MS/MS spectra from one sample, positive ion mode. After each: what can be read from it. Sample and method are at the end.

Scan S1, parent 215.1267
(95.0849, 100%) C7H11+, (96.0838, 10%), (121.0241, 8%), (129.0685, 7%) C10H9+,
(155.1051, 16%) C9H15O2+, (156.1093, 9%), (156.9614, 5%), (165.0284, 4%),
(169.1017, 6%), (189.1227, 7%), (196.9446, 5%), (210.0139, 4%)
Assignment: C11H19O4+; most likely C11H18O4 as [M+H]+. No structure assigned. This scan alone may not settle the call. Observed at 4.3 min.
Structure candidates for C11H18O4 [M+H]+, most likely first: [2-(acetyloxymethyl)cyclopentyl]methyl acetate, CC(=O)OCC1CCCC1COC(C)=O, p=9% | [1-(acetyloxymethyl)cyclopentyl]methyl acetate, CC(=O)OCC1(COC(C)=O)CCCC1, p=5% | [(1R,2R)-2-acetyloxycycloheptyl] acetate, CC(=O)OC1CCCCCC1OC(C)=O, p=3% | something else, p=83%

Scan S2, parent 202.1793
(81.0680, 2%), (95.0851, 4%) C7H11+, (96.0156, 2%), (107.0803, 2%),
(128.9341, 4%), (132.0816, 3%), (134.9644, 3%), (146.9571, 2%),
(159.9629, 2%), (167.1420, 4%) C11H19O+, (174.1839, 43%) C10H24NO+, (184.1667, 18%),
(188.9920, 3%), (202.1801, 100%) C11H24NO2+ (precursor)
Assignment: C11H24NO2+; most likely C11H23NO2 as [M+H]+. No structure assigned. This scan alone may not settle the call. Observed at 4.3 min.

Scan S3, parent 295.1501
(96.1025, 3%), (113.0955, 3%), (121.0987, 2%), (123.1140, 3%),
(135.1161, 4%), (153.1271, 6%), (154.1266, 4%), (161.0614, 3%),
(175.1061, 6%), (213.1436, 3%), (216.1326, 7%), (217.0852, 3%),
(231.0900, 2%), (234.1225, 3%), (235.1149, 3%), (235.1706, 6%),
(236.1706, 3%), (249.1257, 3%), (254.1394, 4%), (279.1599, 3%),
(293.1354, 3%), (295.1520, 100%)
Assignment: Low-mass fragments fit 153.1271 C10H17O+, 135.1161 C10H15+. No formula scored well. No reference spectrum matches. Observed at 4.3 min.

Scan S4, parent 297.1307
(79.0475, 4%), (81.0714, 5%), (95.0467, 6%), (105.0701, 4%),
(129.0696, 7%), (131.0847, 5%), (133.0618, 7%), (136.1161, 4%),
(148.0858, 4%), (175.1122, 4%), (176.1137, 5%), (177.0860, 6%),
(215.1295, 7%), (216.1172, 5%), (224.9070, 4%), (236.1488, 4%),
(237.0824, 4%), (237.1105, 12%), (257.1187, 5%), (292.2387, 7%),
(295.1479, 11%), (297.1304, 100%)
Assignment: Ion formula probably C13H22NaO6+. Observed at 4.2 min.

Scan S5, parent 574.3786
(87.0417, 2%), (89.0579, 14%), (133.0829, 10%), (143.1060, 100%) C8H15O2+,
(144.1099, 7%), (146.0911, 3%), (177.1101, 4%), (557.3553, 17%),
(558.3530, 3%), (574.3764, 51%) C26H56NO12+ (precursor)
Assignment: The ion is C26H56NO12+. This scan alone may not settle the call. Observed at 4.3 min.

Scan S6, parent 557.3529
(89.0585, 6%) C4H9O2+, (109.1039, 2%), (133.0847, 22%), (135.1197, 3%),
(143.0828, 6%), (143.1054, 100%) C8H15O2+, (144.1104, 13%), (177.1087, 6%),
(199.1291, 3%), (213.1474, 6%) C12H21O3+, (275.1837, 6%) C14H27O5+, (276.1851, 2%),
(292.1399, 2%), (337.2039, 2%), (350.1341, 2%), (369.2134, 2%),
(371.2262, 2%), (520.3485, 2%), (555.2499, 2%), (557.3459, 9%) C26H53O12+ (precursor)
Assignment: Likely CCCCCC(=O)OCCOCCOCCOCCOCCOCCOCCOCCOCCOCCO (C26H52O12, [M+H]+). Likely class: Fatty Acyls. Observed at 4.3 min.
Structure candidates for C26H52O12 [M+H]+, most likely first: CCCCCC(=O)OCCOCCOCCOCCOCCOCCOCCOCCOCCOCCO, p=72% | something else, p=28%

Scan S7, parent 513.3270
(89.0582, 16%) C4H9O2+, (123.1168, 3%), (133.0863, 16%), (143.1057, 100%) C8H15O2+,
(144.1105, 8%), (177.1126, 4%), (213.1449, 5%), (214.1477, 3%),
(221.1378, 2%), (243.1600, 6%), (275.1783, 2%), (513.3291, 8%) C24H49O11+ (precursor)
Assignment: Ion formula probably C24H49O11+. This scan alone may not settle the call. Observed at 4.3 min.

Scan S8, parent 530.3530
(89.0579, 9%), (133.0848, 9%), (143.1053, 100%) C8H15O2+, (144.1084, 9%),
(177.1118, 6%), (275.1847, 2%), (513.3275, 36%), (514.3278, 7%),
(530.3539, 64%)
Assignment: Likely CCCCCC(=O)OCCOCCOCCOCCOCCOCCOCCOCCOCCO (C24H48O11, [M+NH4]+). Likely class: Fatty Acyls. Observed at 4.3 min.
Structure candidates for C24H48O11 [M+NH4]+, most likely first: CCCCCC(=O)OCCOCCOCCOCCOCCOCCOCCOCCOCCO, p=72% | something else, p=28%

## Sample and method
Source: Homo sapiens
Instrument: maXis
Study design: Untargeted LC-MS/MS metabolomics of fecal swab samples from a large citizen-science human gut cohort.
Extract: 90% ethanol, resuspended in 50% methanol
Clinical group: unhealthy (not otherwise specified)
Material: feces
Dataset: AmericanGut3K dataset
